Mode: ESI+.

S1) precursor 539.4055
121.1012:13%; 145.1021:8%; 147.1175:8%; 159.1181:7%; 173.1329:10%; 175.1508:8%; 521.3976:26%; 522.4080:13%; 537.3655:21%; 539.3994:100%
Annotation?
Ion formula probably C31H57NO4P+. What was isolated is the M+1 isotope of that ion. RT = 7.3 min

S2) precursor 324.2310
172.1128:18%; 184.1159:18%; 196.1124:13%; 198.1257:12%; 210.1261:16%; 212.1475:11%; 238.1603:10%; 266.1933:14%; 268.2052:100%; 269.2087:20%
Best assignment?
Ranked ion formulas (unconfirmed): C22H30NO+ 0.67. Assuming C22H30NO+: fragment formulas: 268.2052 C19H26N+, 238.1603 C17H20N+, 210.1261 C15H16N+, 198.1257 C14H16N+, 196.1124 C14H14N+, 172.1128 C12H14N+. RT = 7.3 min

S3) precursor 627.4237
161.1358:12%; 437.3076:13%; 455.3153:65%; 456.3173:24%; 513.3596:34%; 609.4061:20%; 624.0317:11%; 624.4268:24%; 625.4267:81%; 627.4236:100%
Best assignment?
Unknown. RT = 7.4 min

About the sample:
Source given for the study: animalia
Instrument: maXis
Preparation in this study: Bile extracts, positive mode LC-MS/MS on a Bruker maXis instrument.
Method: positive mode LC-MS/MS, maXis
Material: bile
Title: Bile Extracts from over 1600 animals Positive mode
Keywords: Bile Acids, Animals, Bile Salts
